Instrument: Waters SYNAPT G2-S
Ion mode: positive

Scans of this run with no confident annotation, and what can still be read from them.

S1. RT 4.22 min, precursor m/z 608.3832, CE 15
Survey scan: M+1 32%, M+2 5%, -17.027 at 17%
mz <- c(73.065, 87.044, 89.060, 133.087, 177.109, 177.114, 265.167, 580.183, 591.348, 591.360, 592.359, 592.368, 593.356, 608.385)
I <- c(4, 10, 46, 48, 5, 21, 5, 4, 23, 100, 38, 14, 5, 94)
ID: [M+NH4]+ of C26H54O14, probably HO-PEG13-OH, OCCOCCOCCOCCOCCOCCOCCOCCOCCOCCOCCOCCOCCO. Likely class: Organooxygen compounds.
Structure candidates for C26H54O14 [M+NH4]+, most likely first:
- 80% HO-PEG13-OH, OCCOCCOCCOCCOCCOCCOCCOCCOCCOCCOCCOCCOCCO
- 20% none of these
Peak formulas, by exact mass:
- 73.065: C4H9O+
- 87.044: C4H7O2+
- 89.060: C4H9O2+ from *CCOCCO
- 133.087: C6H13O3+ from *CCOCCOCCO
- 177.114: C8H17O4+ from *CCOCCOCCOCCO
- 265.167: C12H25O6+ from *CCOCCOCCOCCOCCOCCO
- 591.360: C26H55O14+
- 608.385: C26H58NO14+ (precursor)

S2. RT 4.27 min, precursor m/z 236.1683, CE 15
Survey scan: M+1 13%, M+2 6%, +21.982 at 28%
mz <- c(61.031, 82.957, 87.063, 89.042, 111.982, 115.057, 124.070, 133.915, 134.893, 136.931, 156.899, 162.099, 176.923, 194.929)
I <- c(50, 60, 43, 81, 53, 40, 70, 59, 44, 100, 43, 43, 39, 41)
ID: Not annotated.

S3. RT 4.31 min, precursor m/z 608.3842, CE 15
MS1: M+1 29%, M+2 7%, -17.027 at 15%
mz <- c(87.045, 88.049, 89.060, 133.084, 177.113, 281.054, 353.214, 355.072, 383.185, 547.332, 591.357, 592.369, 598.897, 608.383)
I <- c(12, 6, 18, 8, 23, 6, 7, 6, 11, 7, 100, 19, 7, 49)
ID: [M+NH4]+ of C26H54O14, probably HO-PEG13-OH, OCCOCCOCCOCCOCCOCCOCCOCCOCCOCCOCCOCCOCCO. Likely class: Organooxygen compounds. A better scan would help confirm this.
Structure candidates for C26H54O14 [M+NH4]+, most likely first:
- 80% HO-PEG13-OH, OCCOCCOCCOCCOCCOCCOCCOCCOCCOCCOCCOCCOCCO
- 20% none of these
Peak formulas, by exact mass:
- 87.045: C4H7O2+
- 89.060: C4H9O2+ from *CCOCCO
- 177.113: C8H17O4+ from *CCOCCOCCOCCO
- 547.332: C24H51O13+ from *OCCOCCOCCOCCOCCOCCOCCOCCOCCOCCOCCOCCO
- 591.357: C26H55O14+
- 608.383: C26H58NO14+ (precursor)

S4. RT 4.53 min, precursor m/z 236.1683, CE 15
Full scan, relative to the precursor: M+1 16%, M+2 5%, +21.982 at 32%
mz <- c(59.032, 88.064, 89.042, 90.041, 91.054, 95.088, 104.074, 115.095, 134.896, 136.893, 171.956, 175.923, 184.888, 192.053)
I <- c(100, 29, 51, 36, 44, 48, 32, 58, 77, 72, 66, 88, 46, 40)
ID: No annotation.

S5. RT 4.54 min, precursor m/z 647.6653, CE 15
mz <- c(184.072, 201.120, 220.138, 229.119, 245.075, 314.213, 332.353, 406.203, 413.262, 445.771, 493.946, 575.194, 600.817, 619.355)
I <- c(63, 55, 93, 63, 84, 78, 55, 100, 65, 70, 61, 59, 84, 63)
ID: Reads as multiply charged ion. Another ion of the same compound would help confirm this. The spectrum may be mixed.

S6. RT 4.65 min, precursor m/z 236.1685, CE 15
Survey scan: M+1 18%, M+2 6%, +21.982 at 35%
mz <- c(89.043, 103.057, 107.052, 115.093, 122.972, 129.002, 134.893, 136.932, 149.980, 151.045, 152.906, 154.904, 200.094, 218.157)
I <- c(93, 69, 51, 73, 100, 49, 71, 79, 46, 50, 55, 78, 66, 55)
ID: No annotation.

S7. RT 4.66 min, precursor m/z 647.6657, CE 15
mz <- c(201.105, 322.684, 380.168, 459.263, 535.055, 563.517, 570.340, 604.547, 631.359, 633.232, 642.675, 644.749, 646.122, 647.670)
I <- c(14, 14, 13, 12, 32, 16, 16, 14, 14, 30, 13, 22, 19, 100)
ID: Reads as multiply charged ion. Another ion of the same compound would help confirm this. The spectrum may be mixed.

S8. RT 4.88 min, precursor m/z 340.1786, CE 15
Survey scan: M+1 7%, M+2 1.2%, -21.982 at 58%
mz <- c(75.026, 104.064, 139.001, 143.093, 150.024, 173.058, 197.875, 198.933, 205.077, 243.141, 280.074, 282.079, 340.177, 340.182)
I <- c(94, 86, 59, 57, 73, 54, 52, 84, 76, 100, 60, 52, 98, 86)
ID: Reads as multiply charged ion. Another ion of the same compound would help confirm this.

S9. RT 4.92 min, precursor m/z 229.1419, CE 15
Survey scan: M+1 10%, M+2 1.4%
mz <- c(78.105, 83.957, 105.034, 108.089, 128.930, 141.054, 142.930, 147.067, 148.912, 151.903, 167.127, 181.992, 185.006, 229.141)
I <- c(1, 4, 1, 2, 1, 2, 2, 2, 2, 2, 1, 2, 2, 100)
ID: Unassigned.

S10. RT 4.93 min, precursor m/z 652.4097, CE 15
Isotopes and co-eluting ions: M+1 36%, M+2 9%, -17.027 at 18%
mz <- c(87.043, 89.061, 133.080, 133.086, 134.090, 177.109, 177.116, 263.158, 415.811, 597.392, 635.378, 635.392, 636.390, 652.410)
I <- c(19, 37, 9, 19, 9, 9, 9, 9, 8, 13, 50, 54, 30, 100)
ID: Composition C28H62NO15+; not identified further.

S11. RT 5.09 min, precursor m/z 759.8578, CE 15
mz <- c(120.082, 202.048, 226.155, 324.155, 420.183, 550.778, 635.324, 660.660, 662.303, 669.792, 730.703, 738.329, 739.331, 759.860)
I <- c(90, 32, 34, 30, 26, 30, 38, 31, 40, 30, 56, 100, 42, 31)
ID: No confident match or formula. The spectrum may be mixed.

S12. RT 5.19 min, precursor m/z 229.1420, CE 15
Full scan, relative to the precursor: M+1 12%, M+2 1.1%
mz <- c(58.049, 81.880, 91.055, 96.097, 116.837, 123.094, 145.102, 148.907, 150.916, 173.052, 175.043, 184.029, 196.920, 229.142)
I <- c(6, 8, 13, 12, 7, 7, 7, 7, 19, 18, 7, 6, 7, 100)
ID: Unassigned.

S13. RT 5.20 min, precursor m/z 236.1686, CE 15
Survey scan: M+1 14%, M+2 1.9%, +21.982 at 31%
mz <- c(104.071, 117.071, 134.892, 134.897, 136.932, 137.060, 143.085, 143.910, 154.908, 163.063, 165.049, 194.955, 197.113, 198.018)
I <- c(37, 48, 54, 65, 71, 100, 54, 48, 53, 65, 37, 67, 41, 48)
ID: No annotation.

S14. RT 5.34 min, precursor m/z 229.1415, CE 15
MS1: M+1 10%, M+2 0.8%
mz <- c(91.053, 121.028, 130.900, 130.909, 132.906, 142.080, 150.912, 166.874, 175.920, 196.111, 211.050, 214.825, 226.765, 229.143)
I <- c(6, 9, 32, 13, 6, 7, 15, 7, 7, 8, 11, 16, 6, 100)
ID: Not annotated.

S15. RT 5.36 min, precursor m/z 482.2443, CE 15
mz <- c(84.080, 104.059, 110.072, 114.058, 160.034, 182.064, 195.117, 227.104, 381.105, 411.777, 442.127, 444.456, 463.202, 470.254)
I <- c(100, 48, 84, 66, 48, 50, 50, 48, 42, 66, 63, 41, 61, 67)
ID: No annotation. The spectrum may be mixed.

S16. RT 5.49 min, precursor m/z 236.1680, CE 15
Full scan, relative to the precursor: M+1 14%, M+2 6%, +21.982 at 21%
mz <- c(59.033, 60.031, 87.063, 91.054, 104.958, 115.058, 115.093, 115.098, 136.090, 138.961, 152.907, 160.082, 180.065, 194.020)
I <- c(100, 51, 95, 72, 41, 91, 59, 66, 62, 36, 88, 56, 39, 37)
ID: No annotation.

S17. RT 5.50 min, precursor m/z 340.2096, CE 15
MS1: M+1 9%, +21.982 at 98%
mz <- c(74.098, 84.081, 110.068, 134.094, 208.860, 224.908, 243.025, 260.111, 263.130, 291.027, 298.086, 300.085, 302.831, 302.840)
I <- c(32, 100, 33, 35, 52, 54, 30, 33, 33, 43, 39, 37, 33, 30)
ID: Reads as multiply charged ion. Another ion of the same compound would help confirm this.

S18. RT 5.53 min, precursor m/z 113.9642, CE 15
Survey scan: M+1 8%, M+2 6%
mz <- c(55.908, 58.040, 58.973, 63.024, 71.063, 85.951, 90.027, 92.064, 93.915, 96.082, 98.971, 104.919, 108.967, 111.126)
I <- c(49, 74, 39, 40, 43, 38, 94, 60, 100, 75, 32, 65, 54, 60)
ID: No annotation.

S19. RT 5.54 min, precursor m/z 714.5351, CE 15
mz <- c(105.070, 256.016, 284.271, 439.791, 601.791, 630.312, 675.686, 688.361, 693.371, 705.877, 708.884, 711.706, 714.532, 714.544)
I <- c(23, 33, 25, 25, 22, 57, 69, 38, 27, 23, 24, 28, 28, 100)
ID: Unknown. The spectrum may be mixed.

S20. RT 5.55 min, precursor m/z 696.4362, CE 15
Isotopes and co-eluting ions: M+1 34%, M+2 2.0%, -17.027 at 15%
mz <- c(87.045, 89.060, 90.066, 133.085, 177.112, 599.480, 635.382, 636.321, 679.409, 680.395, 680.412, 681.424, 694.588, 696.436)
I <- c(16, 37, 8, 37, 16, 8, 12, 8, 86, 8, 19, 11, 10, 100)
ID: [M+NH4]+ of C30H62O16, probably HO-PEG15-OH, OCCOCCOCCOCCOCCOCCOCCOCCOCCOCCOCCOCCOCCOCCOCCO.
Structure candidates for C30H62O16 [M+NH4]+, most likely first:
- 82% HO-PEG15-OH, OCCOCCOCCOCCOCCOCCOCCOCCOCCOCCOCCOCCOCCOCCOCCO
- 18% none of these
Peak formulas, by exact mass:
- 87.045: C4H7O2+
- 89.060: C4H9O2+ from *CCOCCO
- 177.112: C8H17O4+ from *CCOCCOCCOCCO
- 635.382: C28H59O15+ from *OCCOCCOCCOCCOCCOCCOCCOCCOCCOCCOCCOCCOCCOCCO
- 679.409: C30H63O16+
- 696.436: C30H66NO16+ (precursor)

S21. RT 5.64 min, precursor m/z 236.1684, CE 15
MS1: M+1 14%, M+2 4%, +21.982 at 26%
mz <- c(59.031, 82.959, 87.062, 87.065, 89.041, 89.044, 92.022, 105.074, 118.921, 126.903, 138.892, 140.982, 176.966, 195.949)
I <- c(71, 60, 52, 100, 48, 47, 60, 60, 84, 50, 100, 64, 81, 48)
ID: Unassigned.

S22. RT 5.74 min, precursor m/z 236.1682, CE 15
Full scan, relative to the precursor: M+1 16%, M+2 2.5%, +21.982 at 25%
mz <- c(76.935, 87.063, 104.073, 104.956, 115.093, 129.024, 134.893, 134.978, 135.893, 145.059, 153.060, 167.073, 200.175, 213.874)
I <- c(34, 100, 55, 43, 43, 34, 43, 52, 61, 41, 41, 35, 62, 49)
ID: No annotation.

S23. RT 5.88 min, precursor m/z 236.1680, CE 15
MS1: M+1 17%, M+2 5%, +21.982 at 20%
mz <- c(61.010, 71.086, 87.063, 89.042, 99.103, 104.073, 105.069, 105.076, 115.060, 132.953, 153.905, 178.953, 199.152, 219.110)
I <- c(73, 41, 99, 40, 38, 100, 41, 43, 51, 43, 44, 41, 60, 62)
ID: No annotation.

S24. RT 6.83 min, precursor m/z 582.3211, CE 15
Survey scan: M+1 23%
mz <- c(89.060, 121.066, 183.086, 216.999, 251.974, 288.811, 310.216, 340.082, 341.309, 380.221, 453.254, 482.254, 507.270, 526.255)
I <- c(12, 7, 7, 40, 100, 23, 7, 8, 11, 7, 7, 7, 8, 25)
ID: Unknown.

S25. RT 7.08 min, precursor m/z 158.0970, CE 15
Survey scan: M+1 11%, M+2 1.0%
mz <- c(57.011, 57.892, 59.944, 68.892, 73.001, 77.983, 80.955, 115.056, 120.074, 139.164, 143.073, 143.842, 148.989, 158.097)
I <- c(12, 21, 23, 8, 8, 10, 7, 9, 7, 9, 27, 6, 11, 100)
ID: Best ion formula, uncertain: C11H12N+. This spectrum alone may not be enough to confirm it.

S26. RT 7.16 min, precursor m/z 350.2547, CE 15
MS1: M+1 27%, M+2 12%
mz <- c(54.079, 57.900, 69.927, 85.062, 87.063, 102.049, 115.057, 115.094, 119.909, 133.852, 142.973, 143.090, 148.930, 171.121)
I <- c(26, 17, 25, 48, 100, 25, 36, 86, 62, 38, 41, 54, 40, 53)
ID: No annotation.

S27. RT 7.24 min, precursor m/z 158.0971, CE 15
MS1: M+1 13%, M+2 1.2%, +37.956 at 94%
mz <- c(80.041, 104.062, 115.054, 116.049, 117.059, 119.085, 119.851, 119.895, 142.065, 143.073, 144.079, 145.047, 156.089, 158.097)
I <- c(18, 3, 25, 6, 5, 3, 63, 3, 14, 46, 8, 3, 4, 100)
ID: Best ion formula, uncertain: C11H12N+. This spectrum alone may not be enough to confirm it.

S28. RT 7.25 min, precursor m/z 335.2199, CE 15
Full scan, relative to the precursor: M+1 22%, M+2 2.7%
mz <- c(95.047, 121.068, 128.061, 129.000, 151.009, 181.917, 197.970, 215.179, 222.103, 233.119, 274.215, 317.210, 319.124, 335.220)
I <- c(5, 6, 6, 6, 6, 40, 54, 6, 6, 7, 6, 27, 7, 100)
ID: Best ion formula, uncertain: C20H31O4+. This spectrum alone may not be enough to confirm it.

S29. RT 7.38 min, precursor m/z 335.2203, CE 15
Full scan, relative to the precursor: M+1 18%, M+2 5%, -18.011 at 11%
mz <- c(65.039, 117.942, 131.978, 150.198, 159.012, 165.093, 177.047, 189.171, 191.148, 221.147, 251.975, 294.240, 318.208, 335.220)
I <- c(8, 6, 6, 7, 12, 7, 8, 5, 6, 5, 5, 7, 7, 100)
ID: Best ion formula, uncertain: C20H31O4+.
